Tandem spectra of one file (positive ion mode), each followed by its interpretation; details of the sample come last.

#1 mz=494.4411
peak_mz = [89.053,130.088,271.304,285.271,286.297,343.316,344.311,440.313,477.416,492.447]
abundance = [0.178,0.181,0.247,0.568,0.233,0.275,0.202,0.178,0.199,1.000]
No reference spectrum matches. No formula scored well. Losses from the precursor: NH3 to 477.416. Low-mass fragments fit 130.088 C6H12NO2+. Elutes at 2019 s.

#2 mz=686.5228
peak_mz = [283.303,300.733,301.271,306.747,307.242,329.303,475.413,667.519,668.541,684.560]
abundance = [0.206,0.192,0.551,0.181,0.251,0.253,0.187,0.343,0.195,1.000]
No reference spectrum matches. No formula scored well. Elutes at 2022 s.

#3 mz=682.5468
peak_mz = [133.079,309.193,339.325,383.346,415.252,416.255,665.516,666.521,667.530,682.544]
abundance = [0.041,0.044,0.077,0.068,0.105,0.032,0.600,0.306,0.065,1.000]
label = ["","","C22H43O2+","","C18H39O10+","","C36H73O10+ (NH3 lost)","","","precursor"]
C36H76NO10+; most likely C36H72O10 as [M+NH4]+. No structure assigned. Estimated probability 0.83. Elutes at 1980 s.
Structure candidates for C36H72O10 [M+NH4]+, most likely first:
45% CCCCCCCCC=CCCCCCCCCOCCOCCOCCOCCOCCOCCOCCOCCOCCO
4% CCCCCCCCCCCCCCCCCCCC(=O)OCCOCCOCCOCCOCCOCCOCCOCCO (in silico)
51% none of these

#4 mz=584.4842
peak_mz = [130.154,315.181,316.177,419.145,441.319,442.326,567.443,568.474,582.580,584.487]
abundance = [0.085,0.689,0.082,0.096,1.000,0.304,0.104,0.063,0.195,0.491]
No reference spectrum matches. Formula candidates: C34H66NO6+, score 0.08. Elutes at 2097 s.

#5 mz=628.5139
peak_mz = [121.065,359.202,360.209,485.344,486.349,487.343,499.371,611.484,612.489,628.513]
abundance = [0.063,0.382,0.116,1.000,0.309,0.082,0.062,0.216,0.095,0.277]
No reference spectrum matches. Formula candidates: C43H66NO2+, score 0.09. Losses from the precursor: NH3 to 611.484. Elutes at 2094 s.

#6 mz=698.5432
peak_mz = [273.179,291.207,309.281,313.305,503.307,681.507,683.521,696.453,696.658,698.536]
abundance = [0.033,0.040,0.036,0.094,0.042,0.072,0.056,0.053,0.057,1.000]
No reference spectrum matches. No formula scored well. Losses from the precursor: NH3 to 681.507. Elutes at 2035 s.

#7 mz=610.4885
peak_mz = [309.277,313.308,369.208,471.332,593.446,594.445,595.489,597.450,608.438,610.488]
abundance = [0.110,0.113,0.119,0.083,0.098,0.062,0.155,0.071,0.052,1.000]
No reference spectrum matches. No formula scored well. Elutes at 2044 s.

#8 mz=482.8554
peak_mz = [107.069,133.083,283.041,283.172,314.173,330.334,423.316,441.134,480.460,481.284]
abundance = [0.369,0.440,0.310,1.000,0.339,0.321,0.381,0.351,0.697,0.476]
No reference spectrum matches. No formula scored well. Low-mass fragments fit 107.069 C4H11O3+. Elutes at 1945 s.

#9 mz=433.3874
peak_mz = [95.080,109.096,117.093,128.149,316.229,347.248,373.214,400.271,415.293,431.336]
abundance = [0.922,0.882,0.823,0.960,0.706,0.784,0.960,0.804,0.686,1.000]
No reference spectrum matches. No formula scored well. Elutes at 2060 s.

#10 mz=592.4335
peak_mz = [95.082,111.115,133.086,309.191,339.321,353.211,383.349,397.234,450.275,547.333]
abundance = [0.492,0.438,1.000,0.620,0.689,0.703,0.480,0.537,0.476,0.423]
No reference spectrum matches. No formula scored well. Low-mass fragments fit 111.115 C8H15+. Elutes at 1934 s.

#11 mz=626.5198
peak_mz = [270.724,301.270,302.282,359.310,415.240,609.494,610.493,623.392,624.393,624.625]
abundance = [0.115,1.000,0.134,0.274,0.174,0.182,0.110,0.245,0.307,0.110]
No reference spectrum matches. No formula scored well. Losses from the precursor: NH3 to 609.494. Elutes at 1959 s.

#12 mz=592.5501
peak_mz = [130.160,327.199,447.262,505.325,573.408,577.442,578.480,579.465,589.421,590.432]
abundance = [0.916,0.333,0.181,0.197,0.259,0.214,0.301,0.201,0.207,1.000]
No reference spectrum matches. No formula scored well. Low-mass fragments fit 130.160 C8H20N+. Elutes at 2003 s.

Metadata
Species: Bacteria (unidentified marine isolate)
Acquired on: micrOTOF-Q II
Preparation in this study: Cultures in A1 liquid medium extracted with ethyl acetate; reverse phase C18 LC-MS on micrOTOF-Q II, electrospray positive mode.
Insecticidal activity class: C
Medium: A1 liquid medium
Material: bacterial culture extract
Method: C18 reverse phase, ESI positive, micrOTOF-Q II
Extract: ethyl acetate
Study: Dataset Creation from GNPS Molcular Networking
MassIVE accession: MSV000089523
